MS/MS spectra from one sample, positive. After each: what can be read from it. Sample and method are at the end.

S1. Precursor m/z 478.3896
57.0702/0.113[C4H9+] 69.0701/0.262[C5H9+] 81.0700/0.121[C6H9+] 83.0856/0.123[C6H11+] 95.0857/0.110[C7H11+] 97.1013/0.108[C7H13+] 283.2631/0.178[C18H35O2+] 306.2794/0.201[C20H36NO+] 330.2798/0.169[C22H36NO+] 430.3686/0.368[C28H48NO2+ loss of CH4O2] 437.2160/0.115 460.3793/0.603[C29H50NO3+ loss of H2O] 461.3849/0.109 478.3903/1.000[C29H52NO4+ precursor]
Interpretation: The ion is C29H52NO4+. This scan alone may not settle the call. Retention time: 8.9 min.

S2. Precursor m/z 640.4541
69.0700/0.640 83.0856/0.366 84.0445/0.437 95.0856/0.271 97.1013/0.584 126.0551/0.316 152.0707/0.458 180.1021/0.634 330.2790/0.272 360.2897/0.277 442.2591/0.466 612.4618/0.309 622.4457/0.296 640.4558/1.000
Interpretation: Small ions: 152.0707 C8H10NO2+, 126.0551 C6H8NO2+, 97.1013 C7H13+, 95.0856 C7H11+, 84.0445 C4H6NO+, 83.0856 C6H11+, 69.0700 C5H9+. Often a marker: 84.0445 (glutamate or glutamine fragment); isomers are possible. Formula: undetermined. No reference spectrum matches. Retention time: 9.0 min.

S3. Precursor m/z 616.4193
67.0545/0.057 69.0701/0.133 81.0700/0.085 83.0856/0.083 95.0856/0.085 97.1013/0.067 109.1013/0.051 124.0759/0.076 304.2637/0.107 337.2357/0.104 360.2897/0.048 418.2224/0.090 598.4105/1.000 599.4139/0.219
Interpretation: Neutral losses: H2O to 598.4105. Ranked ion formulas (unconfirmed): C36H58NO7+, score 0.86. Assuming C36H58NO7+: peaks explained: 598.4105 C36H56NO6+, 418.2224 C23H32NO6+, 360.2897 C23H38NO2+, 304.2637 C20H34NO+, 124.0759 C7H10NO+, 109.1013 C8H13+, 97.1013 C7H13+, 95.0856 C7H11+, 83.0856 C6H11+, 81.0700 C6H9+, 69.0701 C5H9+, 67.0545 C5H7+. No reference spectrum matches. Retention time: 8.7 min.

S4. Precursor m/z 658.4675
69.0700/0.131[C5H9+] 83.0856/0.083[C6H11+] 84.0445/0.055[C4H6NO+] 95.0856/0.050[C7H11+] 96.0808/0.054[C6H10N+] 97.1013/0.113[C7H13+] 110.0601/0.051[C6H8NO+] 180.1020/0.143[C10H14NO2+] 360.2897/0.371[C23H38NO2+] 361.2929/0.054 388.2847/0.062[C24H38NO3+] 622.4457/0.063[C39H60NO5+ loss of 2 H2O] 640.4567/1.000[C39H62NO6+ loss of H2O] 641.4601/0.240
Interpretation: Tentative composition C39H64NO7+. Retention time: 9.1 min.

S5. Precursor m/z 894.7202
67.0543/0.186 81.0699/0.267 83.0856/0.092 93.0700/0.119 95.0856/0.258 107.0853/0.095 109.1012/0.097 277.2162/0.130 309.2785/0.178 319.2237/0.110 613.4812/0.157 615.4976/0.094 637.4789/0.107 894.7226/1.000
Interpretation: Tentative composition C55H98NaO7+. Retention time: 11.2 min.

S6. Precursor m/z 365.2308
81.0699/0.091[C6H9+] 95.0491/0.106[C6H7O+] 109.1015/0.141[C8H13+] 119.0854/0.105[C9H11+] 121.1012/0.114[C9H13+] 123.0443/0.167[C7H7O2+] 141.0544/0.112[C7H9O3+] 147.1166/0.091[C11H15+] 168.1020/0.242 189.1640/0.236[C14H21+] 198.1127/1.000 325.1414/0.185 329.2112/0.351[C21H29O3+ loss of 2 H2O] 347.2210/0.232[C21H31O4+ loss of H2O]
Interpretation: C21H33O5+; most likely C21H32O5 as [M+H]+. No structure assigned. Retention time: 11.6 min.

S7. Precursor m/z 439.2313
57.0702/0.029[C4H9+] 69.0700/0.105[C5H9+] 81.0700/0.062[C6H9+] 83.0855/0.038[C6H11+] 95.0856/0.045[C7H11+] 107.0857/0.023[C8H11+] 109.1012/0.040[C8H13+] 121.1013/0.031[C9H13+] 177.0886/0.087[C9H14NaO2+] 178.0924/0.042 306.1422/0.027[C13H21N3NaO4+] 351.2683/0.027 403.2102/0.036 439.2315/1.000[C22H32N4NaO4+ precursor]
Interpretation: C22H32N4NaO4+; most likely C22H32N4O4 as [M+Na]+. No structure assigned. Another ion of the same compound would help confirm this. Retention time: 8.9 min.

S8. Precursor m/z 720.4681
282.2792/0.259[C18H36NO+] 308.2946/0.537[C20H38NO+] 309.2991/0.557 334.2745/0.332[C21H36NO2+] 412.1572/0.268 465.1321/0.529 609.2608/0.771 624.4250/0.425[C38H58NO6+ loss of C2H8O4] 642.4362/0.657[C38H60NO7+ loss of C2H6O3] 658.4677/0.583[C39H64NO7+ loss of CH2O3] 680.3113/0.772 684.4456/0.439[C40H62NO8+ loss of 2 H2O] 702.4562/1.000[C40H64NO9+ loss of H2O] 703.4583/0.311
Interpretation: Tentative composition C40H66NO10+. Retention time: 8.6 min.

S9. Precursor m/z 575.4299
57.0702/0.052[C4H9+] 67.0544/0.165[C5H7+] 69.0700/0.060[C5H9+] 71.0856/0.070[C5H11+] 81.0700/0.237[C6H9+] 83.0856/0.053[C6H11+] 95.0856/0.231[C7H11+] 97.1012/0.047[C7H13+] 109.1013/0.144[C8H13+] 123.1169/0.098[C9H15+] 137.1327/0.044[C10H17+] 163.0390/1.000[C9H7O3+] 164.0424/0.049 279.2320/0.179[C18H31O2+]
Interpretation: Tentative composition C35H59O6+. Retention time: 9.7 min.

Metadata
Organism or sample type: Alternaria
Mass spectrometer: Q Exactive
Preparation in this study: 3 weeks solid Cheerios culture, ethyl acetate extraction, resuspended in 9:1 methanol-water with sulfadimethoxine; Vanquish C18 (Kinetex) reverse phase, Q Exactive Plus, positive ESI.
Time: 3 weeks
Extract: ethyl acetate
Method: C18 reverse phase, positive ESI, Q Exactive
Material: fungal culture extract
Title: Chemical and Genetic Fungal Diversity
